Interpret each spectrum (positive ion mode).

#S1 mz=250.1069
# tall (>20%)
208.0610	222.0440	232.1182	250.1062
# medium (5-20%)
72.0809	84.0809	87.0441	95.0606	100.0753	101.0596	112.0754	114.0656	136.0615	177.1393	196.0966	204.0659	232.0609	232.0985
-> Ion formula probably C13H16NO4+. This scan alone may not settle the call. Observed at 31 s.

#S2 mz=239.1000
# tall (>20%)
58.0656 [C3H8N+ (loss of C8H7NO4)]	87.0441 [C4H7O2+ (loss of C7H8N2O2)]	102.0912 [C5H12NO+ (loss of C6H3NO3)]	178.0860 [C10H12NO2+ (loss of CH3NO2)]	194.0810 [C10H12NO3+ (loss of CH3NO)]	221.0925 [C11H13N2O3+ (loss of H2O)]	222.0763 [C11H12NO4+ (loss of NH3)]
# medium (5-20%)
72.0809 [C4H10N+ (loss of C7H5NO4)]	84.0805 [C5H10N+ (loss of C6H5NO4)]	85.0412	108.0445 [C6H6NO+ (loss of C5H9NO3)]	135.0549 [C7H7N2O+ (loss of C4H8O3)]	150.0547 [C8H8NO2+ (loss of C3H7NO2)]	151.8818	175.0869 [C10H11N2O+ (loss of CH2O2 + H2O)]	176.0714 [C10H10NO2+ (loss of CH5NO2)]	203.0811 [C11H11N2O2+ (loss of 2 H2O)]	239.1036 [C11H15N2O4+ precursor]
-> C11H15N2O4+; most likely C11H14N2O4 as [M+H]+. No structure assigned. (p = 0.78). Observed at 42 s.

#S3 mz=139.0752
# tall (>20%)
55.0548 [C4H7+ (loss of C4H4O2)]	56.9653	69.0339 [C4H5O+ (loss of C4H6O)]	74.0966	79.0543 [C6H7+ (loss of C2H4O2)]	81.0701 [C6H9+ (loss of C2H2O2)]	91.0541 [C7H7+ (loss of CH4O2)]	93.0699 [C7H9+ (loss of CH2O2)]	97.0648 [C6H9O+ (loss of C2H2O)]	109.0648 [C7H9O+ (loss of CH2O)]	111.0804 [C7H11O+ (loss of CO)]	116.9657	121.0650 [C8H9O+ (loss of H2O)]	139.0755 [C8H11O2+ precursor]
# medium (5-20%)
72.9376	95.0491 [C6H7O+ (loss of C2H4O)]	97.0284 [C5H5O2+ (loss of C3H6)]	111.0442 [C6H7O2+ (loss of C2H4)]
-> The ion is C8H11O2+. This ion alone may not settle the call. (p = 0.98). Observed at 146 s.

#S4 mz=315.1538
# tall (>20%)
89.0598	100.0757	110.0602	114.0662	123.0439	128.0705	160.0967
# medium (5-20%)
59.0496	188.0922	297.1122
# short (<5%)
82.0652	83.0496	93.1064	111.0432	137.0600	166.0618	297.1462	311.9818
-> Low-mass fragments fit 160.0967 C7H14NO3+, 128.0705 C6H10NO2+, 123.0439 C7H7O2+, 114.0662 C4H8N3O+, 110.0602 C6H8NO+, 100.0757 C5H10NO+, 89.0598 C4H9O2+, 59.0496 C3H7O+. Formula: undetermined. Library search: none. Observed at 147 s.

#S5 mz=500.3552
# tall (>20%)
70.0654 [C4H8N+]	86.0965 [C5H12N+]	253.1658 [C12H21N4O2+]	500.3562 [C23H46N7O5+ precursor]
# medium (5-20%)
53.0047	62.0753	69.0705 [C5H9+]	72.0810 [C4H10N+]	110.0712 [C5H8N3+]	156.0758	210.8369	240.2572	253.2407	358.2035	387.2730
-> C23H46N7O5+; most likely C23H45N7O5 as [M+H]+. No structure assigned. (p = 0.90). Observed at 157 s.

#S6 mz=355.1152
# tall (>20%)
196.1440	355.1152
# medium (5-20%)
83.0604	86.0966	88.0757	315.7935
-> Low-mass fragments fit 88.0757 C4H10NO+, 86.0966 C5H12N+, 83.0604 C4H7N2+. Formula: undetermined. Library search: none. Observed at 161 s.

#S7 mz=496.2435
# tall (>20%)
408.1437 [C23H22NO6+ (loss of C4H12N2)]	496.2443 [C27H34N3O6+ precursor]
# medium (5-20%)
91.9117	121.0649 [C8H9O+]	147.0438 [C9H7O2+]	149.0600 [C9H9O2+]	175.0392 [C10H7O3+]	185.0836 [C12H11NO+•]	351.0840 [C18H13N3O5+•]	358.1396 [C18H20N3O5+ (loss of C9H14O)]	372.0663	422.2887	422.3548
# short (<5%)
63.9221
-> C27H34N3O6+; most likely C27H33N3O6 as [M+H]+. No structure assigned. This scan alone may not settle the call. (p = 0.91). Observed at 177 s.
Possible structures for C27H33N3O6 [M+H]+ (probability): 6% COc1ccc2cc1Oc1cc(cc(OC)c1O)C=CC(=O)NCCCCNCCCNC(=O)C=C2 | 4% COc1cc2ccc1Oc1cc(cc(OC)c1O)C=CC(=O)NCCCCNCCCNC(=O)C=C2 (in silico) | 3% COc1c2ccc(c1OC)Oc1cc(ccc1O)C=CC(=O)NCCCNCCCCNC(=O)C=C2 | 87% not listed

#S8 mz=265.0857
# tall (>20%)
247.0753 [C17H11O2+ (loss of H2O)]	265.0851 [C17H13O3+ precursor]
# medium (5-20%)
91.9138	237.0916 [C16H13O2+ (loss of CO)]	248.0794
# short (<5%)
56.9895	91.9091	93.0699	155.9006	202.9661	223.0739
-> Ion formula probably C17H13O3+. This scan alone may not settle the call. (p = 0.83). Observed at 192 s.

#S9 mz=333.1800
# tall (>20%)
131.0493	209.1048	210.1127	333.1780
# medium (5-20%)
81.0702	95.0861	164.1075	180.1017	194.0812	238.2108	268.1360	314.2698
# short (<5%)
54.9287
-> Formula candidates: C18H25N2O4+, score 0.75. Top candidate: [M+H]+ of C18H24N2O4. Assuming C18H25N2O4+: fragments: 210.1127 C11H16NO3+, 194.0812 C10H12NO3+, 180.1017 C10H14NO2+, 164.1075 C10H14NO+, 131.0493 C9H7O+, 95.0861 C7H11+, 81.0702 C6H9+. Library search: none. Observed at 208 s.

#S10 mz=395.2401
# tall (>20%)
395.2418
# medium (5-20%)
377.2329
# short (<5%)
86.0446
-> Ion formula probably C20H36NaO6+. This scan alone may not settle the call. Observed at 212 s.

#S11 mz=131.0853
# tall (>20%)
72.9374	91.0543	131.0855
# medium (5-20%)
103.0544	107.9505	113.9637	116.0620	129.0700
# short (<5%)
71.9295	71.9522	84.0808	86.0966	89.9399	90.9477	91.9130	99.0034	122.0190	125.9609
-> Neutral losses: C2H4 to 103.0544. Low-mass fragments fit 129.0700 C10H9+, 103.0544 C8H7+, 91.0543 C7H7+. Formula: undetermined. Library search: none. Observed at 240 s.

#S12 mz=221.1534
# tall (>20%)
81.0699 [C6H9+ (loss of C8H12O2)]	107.0852 [C8H11+ (loss of C6H10O2)]	119.0853 [C9H11+ (loss of C5H10O2)]	133.1012 [C10H13+ (loss of C4H8O2)]	161.1322 [C12H17+ (loss of C2H4O2)]	175.1475 [C13H19+ (loss of CH2O2)]	185.1330 [C14H17+ (loss of 2 H2O)]	203.1437 [C14H19O+ (loss of H2O)]	221.1528 [C14H21O2+ precursor]
# medium (5-20%)
79.0547 [C6H7+ (loss of C8H14O2)]	91.0543 [C7H7+ (loss of C7H14O2)]	93.0698 [C7H9+ (loss of C7H12O2)]	95.0854 [C7H11+ (loss of C7H10O2)]	105.0702 [C8H9+ (loss of C6H12O2)]	121.1015 [C9H13+ (loss of C5H8O2)]	147.0803 [C10H11O+ (loss of C4H10O)]	147.1169 [C11H15+ (loss of C3H6O2)]	161.0964 [C11H13O+ (loss of C3H8O)]
-> C14H21O2+; most likely C14H20O2 as [M+H]+. No structure assigned. (p = 0.84). Observed at 249 s.

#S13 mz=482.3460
# tall (>20%)
429.3008 [C27H41O4+ (loss of 2 H2O + NH3)]
# medium (5-20%)
65.9148	91.9135	93.0701 [C7H9+]	95.0856 [C7H11+]	119.0861 [C9H11+]	121.1016 [C9H13+]	146.8853	173.1325 [C13H17+]	343.9864	373.3700	411.2882 [C27H39O3+ (loss of H9NO3)]	468.4863
-> C27H48NO6+; most likely C27H44O6 as [M+NH4]+. No structure assigned. Likely class: Steroids and steroid derivatives. This scan alone may not settle the call. (p = 0.87). Observed at 259 s.
Possible structures for C27H44O6 [M+NH4]+ (probability): 11% Ecdysone, CC(C(O)CCC(C)(C)O)C1CCC2(O)C3=CC(=O)C4CC(O)C(O)CC4(C)C3CCC12C | 3% CC(=CCCC(C)C1CCC2C3C(O)C(O)C4CC(O)CCC4(C)C3CC(O)C12C)C(=O)O | 3% CC(CCCC(C)C1CCC2C3C(CCC12C)C1(C)CCC(O)(O)CC1=CC3(O)O)C(=O)O | 83% not listed

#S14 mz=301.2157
# tall (>20%)
107.0854 [C8H11+ (loss of C12H18O2)]	145.1008 [C11H13+ (loss of C9H16O2)]	227.1792 [C17H23+ (loss of C3H6O2)]	237.1641 [C18H21+ (loss of C2H8O2)]	255.1742 [C18H23O+ (loss of C2H6O)]	273.1601	301.2165 [C20H29O2+ precursor]
# medium (5-20%)
81.0699 [C6H9+]	93.0699 [C7H9+]	101.9260	105.0699 [C8H9+ (loss of C12H20O2)]	105.8668	119.0857 [C9H11+ (loss of C11H18O2)]	159.1171 [C12H15+ (loss of C8H14O2)]	180.1025	205.2469	213.1638 [C16H21+ (loss of C4H8O2)]	239.1797 [C18H23+ (loss of C2H6O2)]
-> Ion formula probably C20H29O2+. (p = 0.89). Observed at 263 s.

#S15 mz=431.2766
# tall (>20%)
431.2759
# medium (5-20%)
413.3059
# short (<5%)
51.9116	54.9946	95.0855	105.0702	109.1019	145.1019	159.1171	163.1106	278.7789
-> Ion formula probably C24H40NaO5+. This ion alone may not settle the call. Observed at 284 s.

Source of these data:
Organism: Mus musculus
Mass spectrometer: Q Exactive
Material: feces
Strain: C57BL/6N
Method: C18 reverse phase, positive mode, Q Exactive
Social defeat: SD
Treatment: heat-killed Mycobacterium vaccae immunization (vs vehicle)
Setting: normal light:dark cycle
Latitude and longitude as deposited: 40.10 N, 107.25 W
Time: day -1
Study: ONR Primary - Stool
